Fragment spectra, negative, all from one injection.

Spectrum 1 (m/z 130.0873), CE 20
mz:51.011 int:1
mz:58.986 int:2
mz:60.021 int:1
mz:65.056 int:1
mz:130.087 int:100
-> Ion formula C6H12NO2-; adduct and structure open. It comes off at 6.5 min.

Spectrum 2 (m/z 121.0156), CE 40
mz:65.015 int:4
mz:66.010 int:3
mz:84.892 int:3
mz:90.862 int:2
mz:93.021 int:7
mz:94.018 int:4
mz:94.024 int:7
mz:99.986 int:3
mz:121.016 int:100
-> Ion formula probably C4HN4O-. It comes off at 6.6 min.

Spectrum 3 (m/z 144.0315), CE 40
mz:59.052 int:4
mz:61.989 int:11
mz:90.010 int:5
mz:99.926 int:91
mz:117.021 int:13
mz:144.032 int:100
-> Ion formula probably C6H2N5-. It comes off at 6.6 min.

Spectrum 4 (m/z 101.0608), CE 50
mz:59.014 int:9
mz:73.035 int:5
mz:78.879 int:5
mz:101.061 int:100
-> C5H9O2-; most likely C5H10O2 as [M-H]-. No structure assigned. It comes off at 6.6 min.

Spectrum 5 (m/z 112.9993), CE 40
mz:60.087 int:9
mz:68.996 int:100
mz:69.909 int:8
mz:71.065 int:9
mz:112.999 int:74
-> Ion formula probably C3HN2O3-. The spectrum may be mixed. It comes off at 6.6 min.

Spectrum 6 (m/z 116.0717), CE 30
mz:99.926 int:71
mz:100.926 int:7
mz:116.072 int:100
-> Ion formula probably C5H10NO2-. This scan alone may not settle the call. It comes off at 6.6 min.

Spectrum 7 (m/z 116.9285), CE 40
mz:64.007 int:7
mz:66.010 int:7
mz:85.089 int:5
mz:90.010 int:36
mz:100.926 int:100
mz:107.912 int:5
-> Likely inorganic or metal-containing ion. This scan alone may not settle the call. (p = 0.77). It comes off at 6.6 min.

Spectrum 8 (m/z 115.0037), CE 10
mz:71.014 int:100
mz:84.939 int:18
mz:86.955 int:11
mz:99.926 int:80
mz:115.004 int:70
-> C4H3O4-; most likely C4H4O4 as [M-H]-. No structure assigned. The spectrum may be mixed. It comes off at 6.6 min.

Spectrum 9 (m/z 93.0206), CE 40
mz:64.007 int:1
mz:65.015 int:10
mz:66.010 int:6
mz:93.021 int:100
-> C3HN4-; most likely C3H2N4 as [M-H]-. No structure assigned. It comes off at 6.6 min.

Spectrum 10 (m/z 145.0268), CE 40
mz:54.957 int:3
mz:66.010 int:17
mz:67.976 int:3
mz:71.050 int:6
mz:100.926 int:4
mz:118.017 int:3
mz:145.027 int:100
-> Losses from the precursor: HCN to 118.017. It comes off at 6.6 min.

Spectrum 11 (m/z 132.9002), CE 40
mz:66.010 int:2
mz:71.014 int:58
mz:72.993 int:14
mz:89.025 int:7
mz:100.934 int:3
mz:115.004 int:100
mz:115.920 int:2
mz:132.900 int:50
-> No annotation. The spectrum may be mixed. It comes off at 6.6 min.

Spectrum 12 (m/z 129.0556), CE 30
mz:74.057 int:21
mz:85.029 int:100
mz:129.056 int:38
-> Ion formula C6H9O3-; adduct and structure open. This scan alone may not settle the call. (p = 0.98) The spectrum may be mixed. It comes off at 6.6 min.
Fragment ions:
  85.029 = C4H5O2- (loss of C2H4O)
  129.056 = C6H9O3- (precursor)

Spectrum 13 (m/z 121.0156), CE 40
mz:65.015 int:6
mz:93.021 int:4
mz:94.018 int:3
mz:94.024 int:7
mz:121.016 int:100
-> Ion formula probably C4HN4O-. (p = 0.73). It comes off at 6.6 min.
Fragment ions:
  65.015 = C3HN2- (loss of CN2O)
  121.016 = C4HN4O- (precursor)

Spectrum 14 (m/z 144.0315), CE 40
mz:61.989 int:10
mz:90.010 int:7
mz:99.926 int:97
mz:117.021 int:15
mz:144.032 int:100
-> Ion formula probably C6H2N5-. The spectrum may be mixed. It comes off at 6.7 min.

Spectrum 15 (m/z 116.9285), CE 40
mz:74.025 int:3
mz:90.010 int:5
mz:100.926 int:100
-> Likely inorganic or metal-containing ion. This scan alone may not settle the call. (p = 0.77). It comes off at 6.7 min.

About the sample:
Instrument: Thermo Orbitrap Exploris 120
Run type: pooled QC
Run details: chromatography: HILIC; Atlantis Premier BEH Z-HILIC Column (2.1 × 100 mm, 1.7 μm); material: Colon
Data set: Metabolic Flux Analysis of Glycolysis and the Pentose Phosphate Pathway Using U-¹³C-Glucose Stable Isotope Tracing in WT type and TIGAR-knockout HIEC-6 cells
